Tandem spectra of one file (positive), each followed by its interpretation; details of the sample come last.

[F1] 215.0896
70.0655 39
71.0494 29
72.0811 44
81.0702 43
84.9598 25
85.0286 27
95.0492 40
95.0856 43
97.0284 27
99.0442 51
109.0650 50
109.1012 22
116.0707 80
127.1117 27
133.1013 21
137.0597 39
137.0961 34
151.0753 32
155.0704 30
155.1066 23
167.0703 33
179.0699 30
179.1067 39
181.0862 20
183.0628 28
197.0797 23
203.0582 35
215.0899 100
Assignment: Mass differences fit H2O to 197.0797, CH4O to 183.0628, 2 H2O to 179.0699. Small ions: 109.1012 C8H13+, 95.0856 C7H11+, 72.0811 C4H10N+, 71.0494 C4H7O+, 70.0655 C4H8N+. Commonly read as 70.0655 (proline immonium), though other structures fit. No formula scored well. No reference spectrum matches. tR 40 s.

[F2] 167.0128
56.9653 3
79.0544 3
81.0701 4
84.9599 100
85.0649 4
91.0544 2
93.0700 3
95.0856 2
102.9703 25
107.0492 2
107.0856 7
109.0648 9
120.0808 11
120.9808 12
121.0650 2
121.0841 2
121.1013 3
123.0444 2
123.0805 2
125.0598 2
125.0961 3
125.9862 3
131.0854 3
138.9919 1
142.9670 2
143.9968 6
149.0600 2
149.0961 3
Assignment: Likely inorganic or metal-containing ion. tR 41 s.

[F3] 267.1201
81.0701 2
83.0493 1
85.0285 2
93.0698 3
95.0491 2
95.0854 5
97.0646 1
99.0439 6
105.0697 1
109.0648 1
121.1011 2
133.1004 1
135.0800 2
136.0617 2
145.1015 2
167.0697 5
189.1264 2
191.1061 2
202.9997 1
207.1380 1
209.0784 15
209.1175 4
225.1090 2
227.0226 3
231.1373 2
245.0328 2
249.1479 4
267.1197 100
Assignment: Ion formula probably C12H20NaO5+. tR 42 s.
Peak formulas, by exact mass: m/z 267.1197 C12H20NaO5+ precursor; m/z 225.1090 C10H18NaO4+ (C2H2O lost); m/z 209.1175 C12H17O3+ (H3NaO2 lost); m/z 209.0784 C9H14NaO4+ (C3H6O lost); m/z 191.1061 C12H15O2+ (H5NaO3 lost); m/z 167.0697 C9H11O3+; m/z 145.1015 C11H13+; m/z 135.0800 C9H11O+; m/z 109.0648 C7H9O+; m/z 105.0697 C8H9+; m/z 99.0439 C5H7O2+; m/z 97.0646 C6H9O+; m/z 95.0854 C7H11+; m/z 95.0491 C6H7O+; m/z 93.0698 C7H9+; m/z 85.0285 C4H5O2+; m/z 83.0493 C5H7O+; m/z 81.0701 C6H9+

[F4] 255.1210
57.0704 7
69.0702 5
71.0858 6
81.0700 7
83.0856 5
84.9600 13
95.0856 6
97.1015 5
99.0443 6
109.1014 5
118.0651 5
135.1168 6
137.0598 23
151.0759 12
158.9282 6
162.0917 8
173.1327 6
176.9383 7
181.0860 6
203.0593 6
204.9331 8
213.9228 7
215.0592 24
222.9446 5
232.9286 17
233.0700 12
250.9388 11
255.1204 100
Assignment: C11H20NaO5+; most likely C11H20O5 as [M+Na]+. No structure assigned. tR 42 s.

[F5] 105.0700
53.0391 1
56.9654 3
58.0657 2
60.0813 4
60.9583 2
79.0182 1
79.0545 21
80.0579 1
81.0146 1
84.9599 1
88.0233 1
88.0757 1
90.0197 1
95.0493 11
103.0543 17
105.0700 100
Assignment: Ion formula C8H9+; adduct and structure open. tR 42 s.

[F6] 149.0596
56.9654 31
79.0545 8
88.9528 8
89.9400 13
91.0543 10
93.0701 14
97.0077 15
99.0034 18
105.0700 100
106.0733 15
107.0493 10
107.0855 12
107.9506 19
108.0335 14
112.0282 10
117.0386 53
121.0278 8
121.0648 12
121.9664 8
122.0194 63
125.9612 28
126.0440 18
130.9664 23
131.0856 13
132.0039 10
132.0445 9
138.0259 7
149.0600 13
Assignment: Ion formula probably C9H9O2+. Some main peaks are unassigned, so the spectrum may be mixed. tR 42 s.

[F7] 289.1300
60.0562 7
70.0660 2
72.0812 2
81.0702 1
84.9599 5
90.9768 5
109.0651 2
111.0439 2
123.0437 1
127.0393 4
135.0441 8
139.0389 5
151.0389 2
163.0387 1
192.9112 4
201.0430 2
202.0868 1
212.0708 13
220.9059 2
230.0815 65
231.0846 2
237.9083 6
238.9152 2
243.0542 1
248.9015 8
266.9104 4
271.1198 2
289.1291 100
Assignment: Ion formula probably C14H17N4O3+. tR 43 s.
Peak formulas, by exact mass: m/z 289.1291 C14H17N4O3+ precursor; m/z 230.0815 C13H12NO3+ (CH5N3 lost); m/z 212.0708 C13H10NO2+ (CH7N3O lost); m/z 139.0389 C7H7O3+; m/z 135.0441 C8H7O2+; m/z 127.0393 C6H7O3+

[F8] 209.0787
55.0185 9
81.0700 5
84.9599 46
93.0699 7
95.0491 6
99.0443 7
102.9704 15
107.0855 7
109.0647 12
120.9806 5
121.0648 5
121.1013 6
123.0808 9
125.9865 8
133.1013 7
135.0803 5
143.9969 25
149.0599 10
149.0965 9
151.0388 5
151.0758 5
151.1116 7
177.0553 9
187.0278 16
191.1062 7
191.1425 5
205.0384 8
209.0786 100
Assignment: Ion formula C9H14NaO4+; adduct and structure open. This ion alone may not settle the call. tR 43 s.

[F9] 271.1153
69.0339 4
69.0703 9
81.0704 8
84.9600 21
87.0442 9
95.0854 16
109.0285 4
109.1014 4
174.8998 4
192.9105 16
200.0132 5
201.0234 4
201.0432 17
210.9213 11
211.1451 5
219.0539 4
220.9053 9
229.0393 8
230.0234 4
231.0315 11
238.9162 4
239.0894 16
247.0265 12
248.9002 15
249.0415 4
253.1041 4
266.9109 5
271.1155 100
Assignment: Ion formula C11H20NaO6+; adduct and structure open. This scan alone may not settle the call. tR 43 s.

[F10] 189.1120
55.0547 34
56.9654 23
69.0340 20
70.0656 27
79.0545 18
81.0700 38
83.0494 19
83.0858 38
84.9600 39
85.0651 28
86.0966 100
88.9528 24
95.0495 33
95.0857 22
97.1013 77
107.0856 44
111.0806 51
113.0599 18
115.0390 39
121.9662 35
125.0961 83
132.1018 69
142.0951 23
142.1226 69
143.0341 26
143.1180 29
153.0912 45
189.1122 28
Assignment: Mass differences fit 2 H2O to 153.0912. Small ions: 115.0390 C5H7O3+, 113.0599 C6H9O2+, 97.1013 C7H13+, 95.0857 C7H11+, 86.0966 C5H12N+, 85.0651 C5H9O+, 83.0858 C6H11+, 83.0494 C5H7O+, 81.0700 C6H9+, 70.0656 C4H8N+, 69.0340 C4H5O+, 55.0547 C4H7+. Commonly read as 86.0966 (leucine or isoleucine immonium), 70.0656 (proline immonium), though other structures fit. No formula scored well. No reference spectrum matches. tR 44 s.

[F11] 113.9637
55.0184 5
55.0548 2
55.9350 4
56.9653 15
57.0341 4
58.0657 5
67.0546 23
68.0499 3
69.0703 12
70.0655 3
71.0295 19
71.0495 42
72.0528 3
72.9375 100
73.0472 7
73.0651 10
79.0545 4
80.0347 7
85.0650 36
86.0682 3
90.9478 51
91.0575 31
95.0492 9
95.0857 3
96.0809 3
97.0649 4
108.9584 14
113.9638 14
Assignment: No formula scored well. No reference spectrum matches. tR 44 s.

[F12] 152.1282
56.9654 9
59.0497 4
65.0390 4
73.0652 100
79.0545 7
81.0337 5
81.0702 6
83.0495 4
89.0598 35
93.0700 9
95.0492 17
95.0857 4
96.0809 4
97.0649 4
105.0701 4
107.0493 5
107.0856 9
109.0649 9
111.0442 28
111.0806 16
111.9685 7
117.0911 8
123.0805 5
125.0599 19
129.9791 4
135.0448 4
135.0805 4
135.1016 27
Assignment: [M+NH4]+ of C6H14O3; best candidate, uncertain: 2-(2-Ethoxyethoxy)ethanol, CCOCCOCCO. tR 45 s.
Peak formulas, by exact mass: m/z 135.1016 C6H15O3+ (NH3 lost); m/z 117.0911 C6H13O2+ (H2O + NH3 lost); m/z 89.0598 C4H9O2+ (C2H9NO lost); m/z 81.0702 C6H9+ (H9NO3 lost); m/z 73.0652 C4H9O+ (C2H9NO2 lost)
Structure candidates for C6H14O3 [M+NH4]+, most likely first: 2-(2-Ethoxyethoxy)ethanol, CCOCCOCCO 64%; not listed 36%

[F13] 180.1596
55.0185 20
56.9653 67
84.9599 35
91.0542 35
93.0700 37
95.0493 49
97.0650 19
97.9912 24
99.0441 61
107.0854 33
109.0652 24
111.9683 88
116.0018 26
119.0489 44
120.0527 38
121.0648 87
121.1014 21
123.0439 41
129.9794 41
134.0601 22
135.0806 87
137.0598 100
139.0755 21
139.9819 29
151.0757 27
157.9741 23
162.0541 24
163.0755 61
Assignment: Ion formula probably C8H22NO3+. This ion alone may not settle the call. Some main peaks are unassigned, so the spectrum may be mixed. tR 45 s.

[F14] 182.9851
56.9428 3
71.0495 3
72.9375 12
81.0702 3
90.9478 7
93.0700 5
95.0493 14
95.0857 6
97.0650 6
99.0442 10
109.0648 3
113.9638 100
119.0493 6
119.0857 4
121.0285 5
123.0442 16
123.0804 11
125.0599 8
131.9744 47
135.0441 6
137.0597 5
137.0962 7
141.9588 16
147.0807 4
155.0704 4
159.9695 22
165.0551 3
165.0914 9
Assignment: Probably not a sample metabolite as such: iron adduct ion, FeC5H7N2O2+. This scan alone may not settle the call. tR 46 s.

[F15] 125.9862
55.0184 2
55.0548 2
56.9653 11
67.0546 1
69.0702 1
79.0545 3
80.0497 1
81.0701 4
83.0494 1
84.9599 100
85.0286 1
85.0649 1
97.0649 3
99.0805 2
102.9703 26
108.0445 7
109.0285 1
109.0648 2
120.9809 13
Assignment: Probably not a sample metabolite as such: calcium adduct ion, CaC3H4NO2+. tR 46 s.

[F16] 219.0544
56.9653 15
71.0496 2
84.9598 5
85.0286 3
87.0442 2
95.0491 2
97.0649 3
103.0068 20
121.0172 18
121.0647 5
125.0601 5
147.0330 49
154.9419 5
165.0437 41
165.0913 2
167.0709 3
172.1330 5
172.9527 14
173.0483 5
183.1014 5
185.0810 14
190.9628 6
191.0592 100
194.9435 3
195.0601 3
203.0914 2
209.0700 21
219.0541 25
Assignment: Probably not a sample metabolite as such: calcium adduct ion, CaC8H14NO2Na+. tR 47 s.

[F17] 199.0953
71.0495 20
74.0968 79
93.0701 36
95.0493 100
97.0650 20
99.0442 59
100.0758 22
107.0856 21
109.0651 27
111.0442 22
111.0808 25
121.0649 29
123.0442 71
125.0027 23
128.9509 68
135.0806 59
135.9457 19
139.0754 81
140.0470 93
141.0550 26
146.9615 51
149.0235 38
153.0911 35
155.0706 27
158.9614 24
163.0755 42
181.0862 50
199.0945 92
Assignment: Mass differences fit 2 H2O to 163.0755, CH2O2 to 153.0911, C2H4O2 to 139.0754, CH2O2 + H2O to 135.0806. Small ions: 155.0706 C8H11O3+, 141.0550 C7H9O3+, 111.0808 C7H11O+, 109.0651 C7H9O+, 107.0856 C8H11+, 97.0650 C6H9O+, 93.0701 C7H9+, 71.0495 C4H7O+. No formula scored well. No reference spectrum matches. tR 47 s.

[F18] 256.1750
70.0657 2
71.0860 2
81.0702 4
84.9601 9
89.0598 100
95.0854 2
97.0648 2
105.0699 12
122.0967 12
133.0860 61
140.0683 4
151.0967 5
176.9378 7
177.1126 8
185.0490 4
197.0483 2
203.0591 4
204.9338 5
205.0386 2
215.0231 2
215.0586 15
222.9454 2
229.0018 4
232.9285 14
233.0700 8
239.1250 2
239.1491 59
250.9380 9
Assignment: Likely pentaethylene glycol, OCCOCCOCCOCCOCCO (C10H22O6, [M+NH4]+). Likely class: Organooxygen compounds. tR 47 s.
Peak formulas, by exact mass: m/z 239.1491 C10H23O6+ (NH3 lost); m/z 177.1126 C8H17O4+ from *CCOCCOCCOCCO; m/z 151.0967 C6H15O4+ from *OCCOCCOCCO; m/z 105.0699 C8H9+; m/z 89.0598 C4H9O2+ from *CCOCCO
Structure candidates for C10H22O6 [M+NH4]+, most likely first: pentaethylene glycol, OCCOCCOCCOCCOCCO 80%; not listed 20%

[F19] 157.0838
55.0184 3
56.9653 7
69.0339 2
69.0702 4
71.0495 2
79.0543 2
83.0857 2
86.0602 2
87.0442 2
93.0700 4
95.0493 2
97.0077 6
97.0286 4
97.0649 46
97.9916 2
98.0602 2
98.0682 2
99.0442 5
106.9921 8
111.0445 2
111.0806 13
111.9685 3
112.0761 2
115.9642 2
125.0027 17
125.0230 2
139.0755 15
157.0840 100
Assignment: Ion formula probably C6H14NaO3+. This scan alone may not settle the call. tR 48 s.

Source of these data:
Source: Homo sapiens
Mass spectrometer: Q Exactive
Preparation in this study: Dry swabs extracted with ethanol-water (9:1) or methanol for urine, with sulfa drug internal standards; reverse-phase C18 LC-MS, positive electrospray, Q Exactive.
Material: nasal cavity
Clinical group: healthy
Extract: ethanol-water (9:1)
Method: C18 positive ESI, Q Exactive
Data set: Amerindians UrbanizationGradient
